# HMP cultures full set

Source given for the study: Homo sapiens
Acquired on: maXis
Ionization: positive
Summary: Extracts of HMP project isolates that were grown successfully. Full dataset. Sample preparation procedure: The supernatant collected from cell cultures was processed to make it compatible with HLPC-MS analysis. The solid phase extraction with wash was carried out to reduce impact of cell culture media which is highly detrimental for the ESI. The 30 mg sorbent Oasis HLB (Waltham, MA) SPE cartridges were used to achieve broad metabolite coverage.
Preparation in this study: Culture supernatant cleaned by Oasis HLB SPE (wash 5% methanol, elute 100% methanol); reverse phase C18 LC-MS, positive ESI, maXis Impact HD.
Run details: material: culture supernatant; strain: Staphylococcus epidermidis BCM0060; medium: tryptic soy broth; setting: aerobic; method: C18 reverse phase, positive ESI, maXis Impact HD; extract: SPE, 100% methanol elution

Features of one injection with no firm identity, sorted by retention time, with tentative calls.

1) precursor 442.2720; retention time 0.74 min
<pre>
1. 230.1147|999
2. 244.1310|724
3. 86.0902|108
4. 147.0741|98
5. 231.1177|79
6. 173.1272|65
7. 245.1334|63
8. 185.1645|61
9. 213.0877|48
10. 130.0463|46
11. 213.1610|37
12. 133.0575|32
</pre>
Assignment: Best ion formula, uncertain: C25H36N3O4+. The call may need more than this one scan.

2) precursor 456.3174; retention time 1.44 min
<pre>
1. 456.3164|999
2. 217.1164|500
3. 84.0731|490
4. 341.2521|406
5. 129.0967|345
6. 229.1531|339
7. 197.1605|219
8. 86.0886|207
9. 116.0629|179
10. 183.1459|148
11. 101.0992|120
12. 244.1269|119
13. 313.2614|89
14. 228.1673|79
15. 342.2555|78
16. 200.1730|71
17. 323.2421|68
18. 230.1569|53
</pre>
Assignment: Ion C22H42N5O5+, likely [M+H]+ of C22H41N5O5; structure open. Estimated probability 0.71.
Fragment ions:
- 456.3164: precursor
- 341.2521: C17H33N4O3+
- 323.2421: C17H31N4O2+
- 313.2614: C21H33N2+
- 244.1269: C10H18N3O4+
- 229.1531: C11H21N2O3+
- 116.0629: C9H8+•

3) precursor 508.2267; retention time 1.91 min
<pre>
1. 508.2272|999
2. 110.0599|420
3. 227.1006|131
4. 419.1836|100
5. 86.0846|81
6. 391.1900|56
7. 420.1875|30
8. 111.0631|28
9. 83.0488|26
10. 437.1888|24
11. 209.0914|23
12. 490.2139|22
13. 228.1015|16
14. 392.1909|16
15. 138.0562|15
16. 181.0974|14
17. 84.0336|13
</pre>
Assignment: Tentative formulas, best first: C24H34N3O9+ (89% of fragment height). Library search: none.

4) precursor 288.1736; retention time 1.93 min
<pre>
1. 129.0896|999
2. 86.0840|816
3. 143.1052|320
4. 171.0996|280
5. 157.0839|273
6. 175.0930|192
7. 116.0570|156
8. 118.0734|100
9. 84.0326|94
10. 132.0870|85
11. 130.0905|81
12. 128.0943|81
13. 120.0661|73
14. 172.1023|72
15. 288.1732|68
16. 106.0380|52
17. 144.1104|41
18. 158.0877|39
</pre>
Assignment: Tentative formulas, best first: C13H26N3O2S+ (73% of fragment height). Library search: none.

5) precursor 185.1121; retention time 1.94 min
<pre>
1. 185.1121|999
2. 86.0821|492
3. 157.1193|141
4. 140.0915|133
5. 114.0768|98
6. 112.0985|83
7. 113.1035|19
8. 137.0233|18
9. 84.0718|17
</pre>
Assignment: Losses from the precursor: CH3NO to 140.0915. Low-mass fragments fit 140.0915 C5H10N5+. No confident formula. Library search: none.

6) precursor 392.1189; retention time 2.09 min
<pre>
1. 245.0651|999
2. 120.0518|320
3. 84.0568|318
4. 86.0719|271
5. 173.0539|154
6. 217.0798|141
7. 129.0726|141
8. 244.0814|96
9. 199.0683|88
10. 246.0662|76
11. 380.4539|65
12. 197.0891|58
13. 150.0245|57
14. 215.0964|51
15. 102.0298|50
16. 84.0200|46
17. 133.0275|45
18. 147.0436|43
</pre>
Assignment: Low-mass fragments fit 173.0539 C6H9N2O4+. Tentative formulas, best first: C16H18N5O7+ (88% of fragment height). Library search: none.

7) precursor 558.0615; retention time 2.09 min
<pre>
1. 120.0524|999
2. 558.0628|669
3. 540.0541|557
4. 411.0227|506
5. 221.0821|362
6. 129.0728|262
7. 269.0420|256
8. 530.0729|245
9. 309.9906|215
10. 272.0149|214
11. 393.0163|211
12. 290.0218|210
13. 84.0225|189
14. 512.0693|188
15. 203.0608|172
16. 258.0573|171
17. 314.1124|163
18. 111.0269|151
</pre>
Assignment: Tentative formulas, best first: C21H18F2N3O11S+ (91% of fragment height). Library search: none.

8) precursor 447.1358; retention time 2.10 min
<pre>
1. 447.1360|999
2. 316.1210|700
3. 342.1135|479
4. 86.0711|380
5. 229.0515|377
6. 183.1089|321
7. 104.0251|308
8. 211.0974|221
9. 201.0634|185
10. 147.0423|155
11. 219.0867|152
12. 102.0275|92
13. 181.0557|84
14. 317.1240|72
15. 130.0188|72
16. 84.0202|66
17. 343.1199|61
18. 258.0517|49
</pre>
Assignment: Tentative formulas, best first: C16H23N4O11+ (93% of fragment height). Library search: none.

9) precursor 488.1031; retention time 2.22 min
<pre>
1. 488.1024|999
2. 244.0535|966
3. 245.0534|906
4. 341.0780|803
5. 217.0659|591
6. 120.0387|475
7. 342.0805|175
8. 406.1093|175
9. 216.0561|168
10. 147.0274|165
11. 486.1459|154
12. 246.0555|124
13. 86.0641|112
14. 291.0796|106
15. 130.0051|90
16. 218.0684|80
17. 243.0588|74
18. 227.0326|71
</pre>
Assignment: Ion C21H22N5O5S2+, likely [M+H]+ of C21H21N5O5S2; structure open. Estimated probability 0.70.
Fragment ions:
- 488.1024: precursor
- 341.0780: C18H17N2OS2+
- 227.0326: C13H7O4+
- 147.0274: C5H7O5+

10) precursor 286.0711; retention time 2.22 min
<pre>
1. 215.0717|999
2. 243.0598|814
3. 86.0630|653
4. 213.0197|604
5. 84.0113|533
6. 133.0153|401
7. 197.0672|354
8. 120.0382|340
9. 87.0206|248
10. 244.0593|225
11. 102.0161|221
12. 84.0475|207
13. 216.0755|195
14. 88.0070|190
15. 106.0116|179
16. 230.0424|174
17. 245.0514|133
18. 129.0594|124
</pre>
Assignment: Losses from the precursor: C2H2O to 244.0593. No confident formula. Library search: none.

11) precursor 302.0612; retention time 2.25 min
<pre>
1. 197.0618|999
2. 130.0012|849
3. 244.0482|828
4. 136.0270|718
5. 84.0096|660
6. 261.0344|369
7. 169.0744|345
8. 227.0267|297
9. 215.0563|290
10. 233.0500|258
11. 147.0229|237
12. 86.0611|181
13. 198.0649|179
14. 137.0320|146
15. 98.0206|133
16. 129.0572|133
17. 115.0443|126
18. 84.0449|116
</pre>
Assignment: Low-mass fragments fit 84.0449 C4H6NO+. No confident formula. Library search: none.

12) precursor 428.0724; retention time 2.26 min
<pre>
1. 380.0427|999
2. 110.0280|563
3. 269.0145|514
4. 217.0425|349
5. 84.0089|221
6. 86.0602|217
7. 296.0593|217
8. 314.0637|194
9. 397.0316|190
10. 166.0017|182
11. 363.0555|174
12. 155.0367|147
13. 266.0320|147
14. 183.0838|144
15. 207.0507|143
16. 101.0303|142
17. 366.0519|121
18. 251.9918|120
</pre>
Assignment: Losses from the precursor: CH5N to 397.0316. Low-mass fragments fit 86.0602 C4H8NO+, 84.0089 C3H2NO2+. No confident formula. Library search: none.

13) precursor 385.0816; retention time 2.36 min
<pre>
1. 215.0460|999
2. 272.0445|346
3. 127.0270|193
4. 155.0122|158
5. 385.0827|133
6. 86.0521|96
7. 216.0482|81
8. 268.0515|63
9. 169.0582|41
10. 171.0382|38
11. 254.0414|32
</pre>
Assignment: Tentative formulas, best first: C17H16F3N2O3S+ (98% of fragment height). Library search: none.

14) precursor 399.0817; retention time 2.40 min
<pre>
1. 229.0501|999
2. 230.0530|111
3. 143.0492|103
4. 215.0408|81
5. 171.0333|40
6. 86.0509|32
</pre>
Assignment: Tentative formulas, best first: C20H19N2O3S2+ (94% of fragment height). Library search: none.

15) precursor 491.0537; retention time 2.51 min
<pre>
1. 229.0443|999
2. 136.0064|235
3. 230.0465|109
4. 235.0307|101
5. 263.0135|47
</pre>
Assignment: Tentative formulas, best first: C12H21N4O13P2+ (100% of fragment height). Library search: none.

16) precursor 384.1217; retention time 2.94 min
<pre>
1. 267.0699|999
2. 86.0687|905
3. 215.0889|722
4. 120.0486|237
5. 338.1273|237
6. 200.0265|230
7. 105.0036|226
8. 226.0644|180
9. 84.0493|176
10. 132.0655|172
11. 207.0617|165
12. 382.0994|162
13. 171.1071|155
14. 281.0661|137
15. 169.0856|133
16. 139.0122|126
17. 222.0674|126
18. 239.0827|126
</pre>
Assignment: Losses from the precursor: C6H10O5 to 222.0674. Low-mass fragments fit 139.0122 C5H3N2O3+, 132.0655 C5H10NO3+. No confident formula. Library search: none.

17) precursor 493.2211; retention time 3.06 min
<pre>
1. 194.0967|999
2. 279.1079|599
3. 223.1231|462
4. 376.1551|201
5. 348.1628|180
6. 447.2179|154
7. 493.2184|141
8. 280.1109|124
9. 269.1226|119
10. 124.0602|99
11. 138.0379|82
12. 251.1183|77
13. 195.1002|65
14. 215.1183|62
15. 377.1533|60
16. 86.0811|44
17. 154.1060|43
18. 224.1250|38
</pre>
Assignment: Tentative formulas, best first: C21H37N2O9S+ (92% of fragment height). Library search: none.

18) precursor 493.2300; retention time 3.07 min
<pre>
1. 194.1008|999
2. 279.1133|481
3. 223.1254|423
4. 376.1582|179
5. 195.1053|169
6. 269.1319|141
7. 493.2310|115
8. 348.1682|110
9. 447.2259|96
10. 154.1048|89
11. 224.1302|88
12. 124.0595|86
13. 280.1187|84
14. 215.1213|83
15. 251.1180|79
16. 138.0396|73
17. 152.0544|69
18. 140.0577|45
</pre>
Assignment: No confident formula. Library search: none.

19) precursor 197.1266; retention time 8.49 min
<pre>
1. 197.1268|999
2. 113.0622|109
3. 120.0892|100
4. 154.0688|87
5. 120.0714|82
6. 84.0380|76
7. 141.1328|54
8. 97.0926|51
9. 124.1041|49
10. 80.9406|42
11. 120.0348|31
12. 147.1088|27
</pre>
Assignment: Best ion formula, uncertain: C10H17N2O2+. This scan alone may not settle the call.

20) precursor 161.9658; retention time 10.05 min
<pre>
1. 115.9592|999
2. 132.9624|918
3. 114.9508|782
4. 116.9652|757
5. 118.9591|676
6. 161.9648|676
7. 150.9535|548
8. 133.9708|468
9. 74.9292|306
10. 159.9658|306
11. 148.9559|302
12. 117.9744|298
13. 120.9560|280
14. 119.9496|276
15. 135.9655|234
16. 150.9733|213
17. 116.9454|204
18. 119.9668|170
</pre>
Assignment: Losses from the precursor: CO to 133.9708, HNCO to 118.9591, CH2O2 to 115.9592. No confident formula. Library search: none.

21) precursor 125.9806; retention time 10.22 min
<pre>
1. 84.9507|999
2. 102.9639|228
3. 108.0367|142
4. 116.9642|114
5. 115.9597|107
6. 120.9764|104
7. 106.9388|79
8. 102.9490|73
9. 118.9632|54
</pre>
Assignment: Reads as inorganic or metal-containing ion. Estimated probability 0.80.
